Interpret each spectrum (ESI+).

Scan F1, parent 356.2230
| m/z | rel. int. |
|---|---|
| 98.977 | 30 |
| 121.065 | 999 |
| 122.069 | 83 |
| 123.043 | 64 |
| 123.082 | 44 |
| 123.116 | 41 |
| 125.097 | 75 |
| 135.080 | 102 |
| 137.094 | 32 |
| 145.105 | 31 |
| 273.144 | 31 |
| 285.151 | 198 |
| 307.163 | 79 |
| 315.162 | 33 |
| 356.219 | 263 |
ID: Small ions: 125.097 C8H13O+. Eluted at 303 s.

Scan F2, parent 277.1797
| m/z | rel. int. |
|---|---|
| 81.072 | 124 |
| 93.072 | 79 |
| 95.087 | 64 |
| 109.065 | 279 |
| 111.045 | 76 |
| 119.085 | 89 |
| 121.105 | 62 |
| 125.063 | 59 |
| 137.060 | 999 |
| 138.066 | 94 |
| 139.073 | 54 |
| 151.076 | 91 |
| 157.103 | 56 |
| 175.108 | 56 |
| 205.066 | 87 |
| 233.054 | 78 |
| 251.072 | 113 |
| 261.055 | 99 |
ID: C17H25O3+; most likely C17H24O3 as [M+H]+. No structure assigned. A better scan would help confirm this. Eluted at 356 s.
Peak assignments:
95.087 C7H11+
109.065 C7H9O+
111.045 C6H7O2+
119.085 C9H11+
151.076 C9H11O2+
Structure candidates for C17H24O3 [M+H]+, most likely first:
0.39 shogaol, CCCCCC=CC(=O)CCc1ccc(O)c(OC)c1
0.61 none of these

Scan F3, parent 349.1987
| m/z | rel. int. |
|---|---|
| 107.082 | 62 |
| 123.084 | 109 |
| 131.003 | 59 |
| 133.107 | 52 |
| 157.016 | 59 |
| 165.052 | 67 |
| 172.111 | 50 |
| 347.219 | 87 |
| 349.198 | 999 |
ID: The ion is C18H30NaO5+. This ion alone may not settle the call. Eluted at 357 s.

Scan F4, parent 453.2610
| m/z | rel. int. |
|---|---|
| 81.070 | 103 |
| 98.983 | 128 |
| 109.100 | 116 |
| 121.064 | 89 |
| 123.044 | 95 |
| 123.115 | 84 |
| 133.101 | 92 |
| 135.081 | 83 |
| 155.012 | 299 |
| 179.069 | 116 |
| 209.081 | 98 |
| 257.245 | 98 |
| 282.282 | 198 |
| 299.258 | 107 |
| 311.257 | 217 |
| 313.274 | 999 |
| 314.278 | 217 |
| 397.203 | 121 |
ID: Best ion formula, uncertain: C21H42O8P+. This ion alone may not settle the call. Eluted at 379 s.
Peak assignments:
81.070 C6H9+
133.101 C10H13+
135.081 C9H11O+
299.258 C18H35O3+
311.257 C19H35O3+
313.274 C19H37O3+

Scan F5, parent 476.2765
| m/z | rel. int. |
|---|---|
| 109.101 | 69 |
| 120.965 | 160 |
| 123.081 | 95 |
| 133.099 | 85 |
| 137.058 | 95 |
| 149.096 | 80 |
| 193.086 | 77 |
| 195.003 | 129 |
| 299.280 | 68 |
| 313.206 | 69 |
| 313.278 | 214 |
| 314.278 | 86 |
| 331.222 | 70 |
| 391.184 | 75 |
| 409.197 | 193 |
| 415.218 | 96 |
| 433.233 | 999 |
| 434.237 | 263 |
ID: A weak lead: LPE 16:0, C21H44NO7P, [M+Na]+. Eluted at 384 s.
Peak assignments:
109.101 C8H13+
123.081 C8H11O+
149.096 C10H13O+
195.003 C3H9NaO6P+
433.233 C19H39NaO7P+ (loss of C2H5N)

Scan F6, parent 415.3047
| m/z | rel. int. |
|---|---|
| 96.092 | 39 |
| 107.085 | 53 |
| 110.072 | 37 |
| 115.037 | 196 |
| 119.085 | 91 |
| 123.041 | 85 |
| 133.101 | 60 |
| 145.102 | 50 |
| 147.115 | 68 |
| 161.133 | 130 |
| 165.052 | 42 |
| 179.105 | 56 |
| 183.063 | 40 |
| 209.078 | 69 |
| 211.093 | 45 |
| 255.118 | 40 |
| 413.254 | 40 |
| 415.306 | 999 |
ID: Small ions: 161.133 C12H17+, 145.102 C11H13+, 133.101 C10H13+, 119.085 C9H11+, 107.085 C8H11+. Eluted at 394 s.

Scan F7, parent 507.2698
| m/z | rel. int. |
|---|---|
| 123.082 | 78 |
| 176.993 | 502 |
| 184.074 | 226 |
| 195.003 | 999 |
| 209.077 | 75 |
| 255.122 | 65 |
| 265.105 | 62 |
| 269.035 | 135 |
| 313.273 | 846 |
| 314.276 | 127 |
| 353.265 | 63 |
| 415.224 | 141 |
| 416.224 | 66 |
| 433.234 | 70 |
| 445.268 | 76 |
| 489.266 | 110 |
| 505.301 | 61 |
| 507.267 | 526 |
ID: Likely the lipid LPG 16:0 (C22H45O9P, [M+Na]+). Eluted at 401 s.
Peak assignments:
176.993 C3H7NaO5P+
184.074 C9H12O4+•
195.003 C3H9NaO6P+
313.273 C19H37O3+
433.234 C19H39NaO7P+ (loss of C3H6O2)
507.267 C22H45NaO9P+ precursor

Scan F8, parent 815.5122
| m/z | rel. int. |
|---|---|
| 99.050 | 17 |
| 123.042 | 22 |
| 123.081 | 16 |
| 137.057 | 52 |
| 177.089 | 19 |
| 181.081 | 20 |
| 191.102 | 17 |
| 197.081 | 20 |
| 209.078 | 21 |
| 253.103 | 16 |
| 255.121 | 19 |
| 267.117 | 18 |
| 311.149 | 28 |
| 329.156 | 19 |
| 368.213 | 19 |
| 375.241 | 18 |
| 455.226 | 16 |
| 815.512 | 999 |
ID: Small ions: 123.081 C8H11O+. Eluted at 418 s.

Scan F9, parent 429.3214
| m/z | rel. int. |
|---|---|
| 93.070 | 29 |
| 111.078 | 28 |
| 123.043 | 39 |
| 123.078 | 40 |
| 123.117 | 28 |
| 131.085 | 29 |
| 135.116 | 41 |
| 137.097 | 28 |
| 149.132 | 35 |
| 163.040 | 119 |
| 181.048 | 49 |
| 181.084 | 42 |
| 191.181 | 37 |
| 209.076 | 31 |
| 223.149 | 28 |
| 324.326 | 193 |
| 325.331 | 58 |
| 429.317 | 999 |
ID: Small ions: 149.132 C11H17+, 137.097 C9H13O+, 123.117 C9H15+, 93.070 C7H9+. Eluted at 428 s.

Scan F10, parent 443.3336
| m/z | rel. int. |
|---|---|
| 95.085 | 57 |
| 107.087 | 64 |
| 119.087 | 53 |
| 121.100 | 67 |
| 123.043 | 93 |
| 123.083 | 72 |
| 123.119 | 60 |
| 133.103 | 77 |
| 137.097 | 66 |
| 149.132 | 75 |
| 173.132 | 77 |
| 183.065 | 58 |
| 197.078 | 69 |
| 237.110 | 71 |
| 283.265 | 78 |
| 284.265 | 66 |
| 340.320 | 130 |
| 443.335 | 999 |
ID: Small ions: 173.132 C13H17+, 149.132 C11H17+, 137.097 C9H13O+, 95.085 C7H11+. Eluted at 438 s.

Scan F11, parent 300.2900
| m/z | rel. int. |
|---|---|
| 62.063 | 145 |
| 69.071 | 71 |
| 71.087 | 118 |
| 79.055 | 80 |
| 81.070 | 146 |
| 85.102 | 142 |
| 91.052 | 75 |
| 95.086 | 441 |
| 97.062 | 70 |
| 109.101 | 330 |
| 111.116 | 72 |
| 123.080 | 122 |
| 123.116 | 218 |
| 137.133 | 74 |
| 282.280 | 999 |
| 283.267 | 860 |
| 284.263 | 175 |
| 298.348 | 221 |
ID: [M+H]+ of C18H37NO2; probably Palmitoylethanolamide, CCCCCCCCCCCCCCCC(=O)NCCO or a near isomer. Class: Organonitrogen compounds. A better scan would help confirm this. Eluted at 441 s.
Peak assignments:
79.055 C6H7+
81.070 C6H9+
85.102 C6H13+
95.086 C7H11+
109.101 C8H13+
111.116 C8H15+
123.080 C8H11O+
137.133 C10H17+
282.280 C18H36NO+ (loss of H2O)
Structure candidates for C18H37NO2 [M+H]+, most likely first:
0.71 Palmitoylethanolamide, CCCCCCCCCCCCCCCC(=O)NCCO
0.03 2-aminoethyl hexadecanoate, CCCCCCCCCCCCCCCC(=O)OCCN
0.26 none of these

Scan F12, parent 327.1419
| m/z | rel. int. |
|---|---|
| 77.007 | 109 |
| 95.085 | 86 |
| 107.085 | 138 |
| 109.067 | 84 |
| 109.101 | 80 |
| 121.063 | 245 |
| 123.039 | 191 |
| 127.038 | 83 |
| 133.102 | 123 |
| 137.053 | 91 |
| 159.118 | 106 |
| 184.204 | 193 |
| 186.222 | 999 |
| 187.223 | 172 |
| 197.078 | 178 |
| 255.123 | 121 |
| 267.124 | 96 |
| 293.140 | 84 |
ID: Best ion formula, uncertain: C14H24NaO7+. The call may need more than this one scan. Eluted at 442 s.

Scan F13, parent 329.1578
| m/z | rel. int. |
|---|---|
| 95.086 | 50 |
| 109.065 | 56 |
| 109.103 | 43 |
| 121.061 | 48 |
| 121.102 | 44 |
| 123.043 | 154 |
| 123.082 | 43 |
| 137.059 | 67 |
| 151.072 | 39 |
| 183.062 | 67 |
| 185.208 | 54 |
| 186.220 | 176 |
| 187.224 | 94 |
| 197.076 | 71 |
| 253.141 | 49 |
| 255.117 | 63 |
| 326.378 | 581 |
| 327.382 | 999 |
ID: Small ions: 109.065 C7H9O+, 95.086 C7H11+. Eluted at 443 s.

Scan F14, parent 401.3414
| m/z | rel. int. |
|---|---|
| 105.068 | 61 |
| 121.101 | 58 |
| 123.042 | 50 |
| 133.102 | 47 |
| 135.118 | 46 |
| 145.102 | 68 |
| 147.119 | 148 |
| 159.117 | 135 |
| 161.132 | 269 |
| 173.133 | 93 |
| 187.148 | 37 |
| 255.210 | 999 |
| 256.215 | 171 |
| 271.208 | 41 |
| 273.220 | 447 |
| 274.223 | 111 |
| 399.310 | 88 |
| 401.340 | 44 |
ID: C27H45O2+; most likely C27H44O2 as [M+H]+. No structure assigned. Eluted at 461 s.
Peak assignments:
121.101 C9H13+
133.102 C10H13+
135.118 C10H15+
145.102 C11H13+
159.117 C12H15+
161.132 C12H17+
173.133 C13H17+
255.210 C19H27+
401.340 C27H45O2+ precursor
Structure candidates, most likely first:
0.28 C=C(C)CCC1OC2CC3C4CCC5CC(O)CCC5(C)C4CCC3(C)C2C1C as [M+H]+
0.06 CC(CO)CCC1OC2CC3C4CCC5CC(O)CCC5(C)C4CCC3(C)C2C1C as [M+H-H2O]+
0.05 CC(CO)CCC1OC2CC3C4CC=C5CCCCC5(C)C4CCC3(C)C2C1C as [M+H]+
0.04 Sapogenins, CC1CCC2(OC1)OC1CC3C4CCC5CCCCC5(C)C4CCC3(C)C1C2C as [M+H]+
0.57 none of these

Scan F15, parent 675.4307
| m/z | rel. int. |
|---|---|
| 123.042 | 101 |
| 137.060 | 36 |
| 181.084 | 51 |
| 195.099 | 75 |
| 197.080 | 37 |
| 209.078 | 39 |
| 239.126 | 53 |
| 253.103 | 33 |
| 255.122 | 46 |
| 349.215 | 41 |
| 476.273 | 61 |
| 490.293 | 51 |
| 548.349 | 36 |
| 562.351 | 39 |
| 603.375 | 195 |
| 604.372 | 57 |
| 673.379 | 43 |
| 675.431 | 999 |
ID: C34H60N4NaO8+; most likely C34H60N4O8 as [M+Na]+. No structure assigned. A better scan would help confirm this. Eluted at 464 s.
Peak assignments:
253.103 C8H17N2O7+
349.215 C22H30NaO2+
476.273 C23H39N3NaO6+
490.293 C26H40N3O6+
675.431 C34H60N4NaO8+ precursor
Structure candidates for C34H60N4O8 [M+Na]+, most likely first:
0.05 CC(C)CC1NC(=O)C(C(C)C)NC(=O)C(C(C)C)OC(=O)C(CC(C)C)N(C)C(=O)C(C(C)C)NC(=O)C(CC(C)C)OC1=O
0.04 Sporidesmolide II, CCC(C)C1N=C(O)C(C(C)C)OC(=O)C(CC(C)C)N(C)C(=O)C(C(C)C)N=C(O)C(C(C)C)OC(=O)C(CC(C)C)N=C1O
0.03 CC(C)CC1C(=O)OC(C(C)C)C(=O)NC(C(C)C)C(=O)N(C)C(CC(C)C)C(=O)OC(C(C)C)C(=O)NC(C(C)C)C(=O)N1C (in silico)
0.88 none of these

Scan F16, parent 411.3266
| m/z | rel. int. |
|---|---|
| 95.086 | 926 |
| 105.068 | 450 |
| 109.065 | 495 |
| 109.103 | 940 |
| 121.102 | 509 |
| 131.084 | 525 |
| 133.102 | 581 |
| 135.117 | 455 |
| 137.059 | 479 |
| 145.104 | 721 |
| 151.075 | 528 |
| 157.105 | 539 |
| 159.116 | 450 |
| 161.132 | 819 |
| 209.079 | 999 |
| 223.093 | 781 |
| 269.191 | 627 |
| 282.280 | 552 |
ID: Best ion formula, uncertain: C28H43O2+. Much of the strong signal is not assigned to this ion. Eluted at 471 s.

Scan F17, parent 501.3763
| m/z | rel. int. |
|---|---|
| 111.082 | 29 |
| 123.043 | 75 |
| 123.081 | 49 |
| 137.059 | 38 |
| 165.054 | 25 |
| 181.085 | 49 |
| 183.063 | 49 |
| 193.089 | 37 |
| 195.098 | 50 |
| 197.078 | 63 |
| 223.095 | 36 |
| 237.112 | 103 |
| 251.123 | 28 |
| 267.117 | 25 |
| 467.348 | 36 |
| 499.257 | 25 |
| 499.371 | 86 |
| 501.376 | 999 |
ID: Small ions: 123.081 C8H11O+. Eluted at 473 s.

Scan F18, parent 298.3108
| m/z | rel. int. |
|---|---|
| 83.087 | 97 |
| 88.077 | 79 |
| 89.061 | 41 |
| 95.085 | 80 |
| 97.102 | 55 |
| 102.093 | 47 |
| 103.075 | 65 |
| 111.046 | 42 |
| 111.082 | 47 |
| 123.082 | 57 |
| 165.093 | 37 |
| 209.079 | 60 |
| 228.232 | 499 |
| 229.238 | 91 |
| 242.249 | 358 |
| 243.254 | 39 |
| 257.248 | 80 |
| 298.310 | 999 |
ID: Losses from the precursor: C4H8 to 242.249. Small ions: 97.102 C7H13+. Ranked ion formulas (unconfirmed): C19H40NO+ 0.42. Eluted at 497 s.

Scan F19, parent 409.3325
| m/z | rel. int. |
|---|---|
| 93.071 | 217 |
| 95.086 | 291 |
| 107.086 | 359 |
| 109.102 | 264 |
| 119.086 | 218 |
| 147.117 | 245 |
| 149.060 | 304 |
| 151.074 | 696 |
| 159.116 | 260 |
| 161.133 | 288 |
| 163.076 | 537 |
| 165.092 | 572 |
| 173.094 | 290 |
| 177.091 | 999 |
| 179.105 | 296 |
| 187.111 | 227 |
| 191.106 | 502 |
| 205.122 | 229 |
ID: Small ions: 161.133 C12H17+, 159.116 C12H15+, 147.117 C11H15+, 119.086 C9H11+, 109.102 C8H13+, 107.086 C8H11+, 95.086 C7H11+, 93.071 C7H9+. Eluted at 513 s.

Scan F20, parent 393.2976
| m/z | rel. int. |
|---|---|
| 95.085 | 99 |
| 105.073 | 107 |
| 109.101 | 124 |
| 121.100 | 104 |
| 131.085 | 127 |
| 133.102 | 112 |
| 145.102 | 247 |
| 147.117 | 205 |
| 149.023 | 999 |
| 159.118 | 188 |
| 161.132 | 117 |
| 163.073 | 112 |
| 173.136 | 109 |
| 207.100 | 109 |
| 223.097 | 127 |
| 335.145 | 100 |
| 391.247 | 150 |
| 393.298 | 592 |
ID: The ion is C22H42NaO4+. A better scan would help confirm this. Eluted at 544 s.

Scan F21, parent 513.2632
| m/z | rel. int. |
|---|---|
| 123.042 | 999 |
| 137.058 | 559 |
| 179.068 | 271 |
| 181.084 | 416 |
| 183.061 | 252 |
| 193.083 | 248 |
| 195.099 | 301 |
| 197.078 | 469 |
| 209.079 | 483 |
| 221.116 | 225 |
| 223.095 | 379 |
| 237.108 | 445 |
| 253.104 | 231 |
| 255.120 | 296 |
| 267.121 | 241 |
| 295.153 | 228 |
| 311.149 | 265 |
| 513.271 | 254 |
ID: Unassigned. Eluted at 584 s.

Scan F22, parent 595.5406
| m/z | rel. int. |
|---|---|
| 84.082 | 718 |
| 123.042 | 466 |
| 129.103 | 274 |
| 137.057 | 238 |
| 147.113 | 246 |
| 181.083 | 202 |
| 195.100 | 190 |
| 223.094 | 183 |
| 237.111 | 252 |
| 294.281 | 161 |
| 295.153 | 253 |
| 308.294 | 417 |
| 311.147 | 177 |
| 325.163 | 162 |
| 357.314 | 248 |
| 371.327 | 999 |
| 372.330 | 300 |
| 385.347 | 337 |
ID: Best ion formula, uncertain: C36H71N2O4+. A better scan would help confirm this. Eluted at 589 s.

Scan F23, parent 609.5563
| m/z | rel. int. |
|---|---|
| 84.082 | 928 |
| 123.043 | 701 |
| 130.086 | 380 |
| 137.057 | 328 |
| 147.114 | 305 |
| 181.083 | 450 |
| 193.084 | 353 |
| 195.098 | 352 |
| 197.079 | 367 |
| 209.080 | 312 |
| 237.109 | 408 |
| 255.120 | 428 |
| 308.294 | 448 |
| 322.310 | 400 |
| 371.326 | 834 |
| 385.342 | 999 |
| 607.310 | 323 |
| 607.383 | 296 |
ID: Small ions: 84.082 C5H10N+. Ranked ion formulas (unconfirmed): C37H73N2O4+ 0.31. Eluted at 605 s.

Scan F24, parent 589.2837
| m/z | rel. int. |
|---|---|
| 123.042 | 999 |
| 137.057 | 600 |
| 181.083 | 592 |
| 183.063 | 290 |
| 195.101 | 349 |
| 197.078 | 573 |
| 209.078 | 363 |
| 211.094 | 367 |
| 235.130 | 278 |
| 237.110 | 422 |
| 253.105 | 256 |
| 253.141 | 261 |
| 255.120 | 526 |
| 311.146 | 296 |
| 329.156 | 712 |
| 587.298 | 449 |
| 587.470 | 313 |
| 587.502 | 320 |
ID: Unknown. Eluted at 624 s.

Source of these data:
Sample origin: Ceratotherium simum simum
MS platform: maXis
Preparation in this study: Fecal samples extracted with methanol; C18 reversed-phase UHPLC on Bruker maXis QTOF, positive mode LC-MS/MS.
Sample: material: feces; method: C18 UHPLC, Bruker maXis QTOF, positive mode; extract: methanol
Title: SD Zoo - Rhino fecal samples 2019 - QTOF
